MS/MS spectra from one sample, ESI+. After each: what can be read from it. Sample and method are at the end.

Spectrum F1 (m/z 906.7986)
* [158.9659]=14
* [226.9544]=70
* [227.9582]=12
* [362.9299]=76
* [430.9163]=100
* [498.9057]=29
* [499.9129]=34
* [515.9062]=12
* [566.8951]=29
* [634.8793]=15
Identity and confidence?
Probably not a sample metabolite as such: salt cluster ion, C10H15O27S2Na12+. It comes off at 11.7 min.

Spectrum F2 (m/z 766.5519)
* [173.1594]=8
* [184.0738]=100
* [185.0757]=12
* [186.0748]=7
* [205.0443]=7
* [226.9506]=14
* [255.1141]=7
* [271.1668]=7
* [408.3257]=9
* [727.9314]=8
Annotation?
A weak lead: PC 32:0;O2, C40H80NO10P, [M+H]+. It comes off at 8.6 min.

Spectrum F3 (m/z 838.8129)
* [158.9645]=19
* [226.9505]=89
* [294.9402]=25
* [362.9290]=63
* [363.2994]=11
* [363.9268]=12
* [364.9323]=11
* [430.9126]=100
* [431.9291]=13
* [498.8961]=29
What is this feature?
Probably not a sample metabolite as such: salt cluster ion, C9H11N2O25Na11K+. It comes off at 10.7 min.

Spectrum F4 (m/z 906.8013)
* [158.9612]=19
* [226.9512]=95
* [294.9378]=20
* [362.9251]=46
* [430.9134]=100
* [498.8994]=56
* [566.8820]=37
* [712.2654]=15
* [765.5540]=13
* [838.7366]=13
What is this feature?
Probably not a sample metabolite as such: salt cluster ion, C10H15O27S2Na12+. A better scan would help confirm this. It comes off at 10.6 min.

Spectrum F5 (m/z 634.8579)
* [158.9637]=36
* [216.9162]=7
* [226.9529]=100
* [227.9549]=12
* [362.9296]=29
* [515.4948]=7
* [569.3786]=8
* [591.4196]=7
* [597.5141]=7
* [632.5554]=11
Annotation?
Likely inorganic or metal-containing ion. A better scan would help confirm this. It comes off at 10.4 min.

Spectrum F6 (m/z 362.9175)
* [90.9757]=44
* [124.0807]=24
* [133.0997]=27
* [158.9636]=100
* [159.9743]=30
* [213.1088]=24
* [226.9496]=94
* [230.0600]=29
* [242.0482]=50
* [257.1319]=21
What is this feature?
Likely inorganic or metal-containing ion. A better scan would help confirm this. It comes off at 10.9 min.

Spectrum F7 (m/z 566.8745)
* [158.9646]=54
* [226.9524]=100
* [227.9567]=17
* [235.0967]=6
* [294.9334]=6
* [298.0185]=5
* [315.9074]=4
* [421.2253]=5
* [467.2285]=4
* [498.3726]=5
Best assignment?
Likely inorganic or metal-containing ion. It comes off at 11.0 min.

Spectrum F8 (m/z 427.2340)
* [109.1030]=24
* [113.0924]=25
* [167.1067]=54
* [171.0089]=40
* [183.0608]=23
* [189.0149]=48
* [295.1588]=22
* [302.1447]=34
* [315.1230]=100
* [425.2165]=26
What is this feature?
Tentative composition C20H36NaO8+. This spectrum alone may not be enough to confirm it. It comes off at 7.8 min.

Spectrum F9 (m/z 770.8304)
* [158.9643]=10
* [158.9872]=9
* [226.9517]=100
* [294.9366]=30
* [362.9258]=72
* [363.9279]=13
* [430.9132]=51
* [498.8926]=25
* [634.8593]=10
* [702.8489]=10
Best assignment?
Probably not a sample metabolite as such: salt cluster ion, C8H13O23S2Na10+. It comes off at 11.3 min.

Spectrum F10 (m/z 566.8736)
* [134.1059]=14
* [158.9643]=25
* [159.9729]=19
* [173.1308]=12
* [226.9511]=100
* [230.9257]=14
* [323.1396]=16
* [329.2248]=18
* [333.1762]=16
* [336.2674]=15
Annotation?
Likely inorganic or metal-containing ion. A better scan would help confirm this. It comes off at 8.8 min.

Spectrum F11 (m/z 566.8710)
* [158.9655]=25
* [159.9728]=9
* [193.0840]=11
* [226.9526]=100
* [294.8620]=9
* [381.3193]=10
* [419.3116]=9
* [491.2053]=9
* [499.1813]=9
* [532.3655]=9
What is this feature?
Likely inorganic or metal-containing ion. A better scan would help confirm this. It comes off at 9.3 min.

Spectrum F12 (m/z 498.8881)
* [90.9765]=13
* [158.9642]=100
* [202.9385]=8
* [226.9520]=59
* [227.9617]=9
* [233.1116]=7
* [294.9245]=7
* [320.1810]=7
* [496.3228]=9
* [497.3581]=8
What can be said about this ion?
Likely inorganic or metal-containing ion. A better scan would help confirm this. It comes off at 10.5 min.

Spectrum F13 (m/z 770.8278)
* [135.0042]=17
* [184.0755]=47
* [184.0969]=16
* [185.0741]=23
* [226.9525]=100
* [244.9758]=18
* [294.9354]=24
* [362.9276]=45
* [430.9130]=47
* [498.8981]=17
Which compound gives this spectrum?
Probably not a sample metabolite as such: salt cluster ion, C8H13O23S2Na10+. A better scan would help confirm this. It comes off at 9.5 min.

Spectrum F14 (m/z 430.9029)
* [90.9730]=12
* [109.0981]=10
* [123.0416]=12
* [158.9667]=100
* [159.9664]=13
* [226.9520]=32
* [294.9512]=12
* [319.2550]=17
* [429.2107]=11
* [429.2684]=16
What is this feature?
Likely inorganic or metal-containing ion. A better scan would help confirm this. It comes off at 9.7 min.

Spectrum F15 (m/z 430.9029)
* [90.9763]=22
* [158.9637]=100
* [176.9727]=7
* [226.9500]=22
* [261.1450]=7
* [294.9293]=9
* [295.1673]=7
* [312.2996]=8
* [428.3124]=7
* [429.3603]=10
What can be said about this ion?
Likely inorganic or metal-containing ion. A better scan would help confirm this. It comes off at 11.4 min.

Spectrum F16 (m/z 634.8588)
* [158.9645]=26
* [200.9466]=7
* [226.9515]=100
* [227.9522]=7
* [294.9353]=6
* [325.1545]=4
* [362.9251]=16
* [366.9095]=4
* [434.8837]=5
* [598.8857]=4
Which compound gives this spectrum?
Likely inorganic or metal-containing ion. It comes off at 11.5 min.

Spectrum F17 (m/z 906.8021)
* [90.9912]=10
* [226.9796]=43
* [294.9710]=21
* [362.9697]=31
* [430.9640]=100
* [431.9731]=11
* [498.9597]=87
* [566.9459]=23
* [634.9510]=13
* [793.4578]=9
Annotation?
Probably not a sample metabolite as such: salt cluster ion, C10H15O27S2Na12+. A better scan would help confirm this. It comes off at 11.1 min.

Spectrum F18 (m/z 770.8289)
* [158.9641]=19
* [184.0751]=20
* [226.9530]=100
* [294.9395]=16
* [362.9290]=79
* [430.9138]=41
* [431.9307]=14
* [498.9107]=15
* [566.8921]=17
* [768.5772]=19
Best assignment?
Probably not a sample metabolite as such: salt cluster ion, C8H13O23S2Na10+. A better scan would help confirm this. It comes off at 10.2 min.

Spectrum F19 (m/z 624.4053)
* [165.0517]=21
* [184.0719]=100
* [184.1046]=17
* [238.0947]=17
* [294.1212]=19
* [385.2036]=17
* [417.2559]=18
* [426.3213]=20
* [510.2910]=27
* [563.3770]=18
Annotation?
A weak lead: LPC 26:6, C34H58NO7P, [M+H]+. A better scan would help confirm this. It comes off at 7.0 min.

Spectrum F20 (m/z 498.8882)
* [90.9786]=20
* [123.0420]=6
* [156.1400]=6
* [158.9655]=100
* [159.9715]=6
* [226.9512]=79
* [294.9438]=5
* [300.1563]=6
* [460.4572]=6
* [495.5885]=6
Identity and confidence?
Likely inorganic or metal-containing ion. It comes off at 11.5 min.

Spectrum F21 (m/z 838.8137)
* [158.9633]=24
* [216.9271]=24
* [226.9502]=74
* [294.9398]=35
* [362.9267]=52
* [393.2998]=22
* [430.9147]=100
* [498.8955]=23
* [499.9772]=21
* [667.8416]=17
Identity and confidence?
Probably not a sample metabolite as such: salt cluster ion, C9H11N2O25Na11K+. A better scan would help confirm this. It comes off at 10.2 min.

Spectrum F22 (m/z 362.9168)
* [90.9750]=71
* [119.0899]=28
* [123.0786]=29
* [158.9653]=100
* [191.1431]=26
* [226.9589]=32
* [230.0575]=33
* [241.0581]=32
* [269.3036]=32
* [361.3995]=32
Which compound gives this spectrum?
Likely inorganic or metal-containing ion. A better scan would help confirm this. It comes off at 11.4 min.

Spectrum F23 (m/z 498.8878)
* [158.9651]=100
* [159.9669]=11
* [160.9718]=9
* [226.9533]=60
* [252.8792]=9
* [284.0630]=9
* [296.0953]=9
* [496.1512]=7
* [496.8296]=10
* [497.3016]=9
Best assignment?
Likely inorganic or metal-containing ion. A better scan would help confirm this. It comes off at 9.8 min.

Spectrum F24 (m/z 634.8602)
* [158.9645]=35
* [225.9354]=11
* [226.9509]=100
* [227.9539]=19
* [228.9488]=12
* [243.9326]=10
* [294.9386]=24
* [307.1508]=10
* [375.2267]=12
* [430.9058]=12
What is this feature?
Likely inorganic or metal-containing ion. A better scan would help confirm this. It comes off at 9.8 min.

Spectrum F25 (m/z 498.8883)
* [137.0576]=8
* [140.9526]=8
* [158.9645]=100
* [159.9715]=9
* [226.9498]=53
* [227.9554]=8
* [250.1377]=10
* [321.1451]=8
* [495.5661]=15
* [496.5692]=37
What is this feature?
Likely inorganic or metal-containing ion. A better scan would help confirm this. It comes off at 11.0 min.

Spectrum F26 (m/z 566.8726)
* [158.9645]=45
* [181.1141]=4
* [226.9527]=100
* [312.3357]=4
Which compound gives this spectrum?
Likely inorganic or metal-containing ion. It comes off at 10.4 min.

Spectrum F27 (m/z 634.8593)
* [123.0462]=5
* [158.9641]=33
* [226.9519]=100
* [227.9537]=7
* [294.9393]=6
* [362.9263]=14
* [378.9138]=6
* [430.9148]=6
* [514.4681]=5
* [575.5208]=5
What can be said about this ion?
Likely inorganic or metal-containing ion. It comes off at 11.0 min.

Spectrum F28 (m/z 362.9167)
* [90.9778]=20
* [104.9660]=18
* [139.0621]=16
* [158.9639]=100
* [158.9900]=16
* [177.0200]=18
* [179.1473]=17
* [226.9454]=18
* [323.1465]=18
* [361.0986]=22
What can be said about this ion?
Likely inorganic or metal-containing ion. A better scan would help confirm this. It comes off at 10.3 min.

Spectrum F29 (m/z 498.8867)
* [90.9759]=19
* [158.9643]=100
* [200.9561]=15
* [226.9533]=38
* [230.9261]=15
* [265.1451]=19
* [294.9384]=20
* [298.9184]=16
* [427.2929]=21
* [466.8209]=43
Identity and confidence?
Likely inorganic or metal-containing ion. A better scan would help confirm this. It comes off at 9.3 min.

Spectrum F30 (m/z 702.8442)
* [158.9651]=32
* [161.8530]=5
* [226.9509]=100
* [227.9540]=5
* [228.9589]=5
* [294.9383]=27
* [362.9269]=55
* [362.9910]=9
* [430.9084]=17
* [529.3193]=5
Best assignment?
Probably not a sample metabolite as such: salt cluster ion, C7H9N2O21Na9K+. It comes off at 11.4 min.

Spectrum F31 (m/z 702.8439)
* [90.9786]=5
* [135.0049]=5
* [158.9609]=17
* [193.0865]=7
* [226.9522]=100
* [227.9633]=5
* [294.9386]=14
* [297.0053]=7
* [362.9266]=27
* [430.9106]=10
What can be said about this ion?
Probably not a sample metabolite as such: salt cluster ion, C7H9N2O21Na9K+. It comes off at 10.8 min.

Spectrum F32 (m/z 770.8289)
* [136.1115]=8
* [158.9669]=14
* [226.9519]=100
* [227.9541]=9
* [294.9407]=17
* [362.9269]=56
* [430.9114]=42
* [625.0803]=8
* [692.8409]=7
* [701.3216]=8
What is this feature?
Probably not a sample metabolite as such: salt cluster ion, C8H13O23S2Na10+. A better scan would help confirm this. It comes off at 10.7 min.

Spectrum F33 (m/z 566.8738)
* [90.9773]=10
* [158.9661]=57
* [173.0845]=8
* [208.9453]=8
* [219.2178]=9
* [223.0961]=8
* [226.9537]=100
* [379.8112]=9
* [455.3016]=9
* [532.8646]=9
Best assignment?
Likely inorganic or metal-containing ion. A better scan would help confirm this. It comes off at 9.9 min.

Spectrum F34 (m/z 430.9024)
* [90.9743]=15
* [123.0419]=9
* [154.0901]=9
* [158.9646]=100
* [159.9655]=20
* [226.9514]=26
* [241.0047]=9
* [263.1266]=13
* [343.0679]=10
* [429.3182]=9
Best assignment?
Likely inorganic or metal-containing ion. It comes off at 10.3 min.

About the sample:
Organism or sample type: Acropora yongei
Instrument: maXis
Material: coral tissue extract
Extract: 70% methanol
Method: C18 UPLC, positive ESI, maXis Q-TOF
Data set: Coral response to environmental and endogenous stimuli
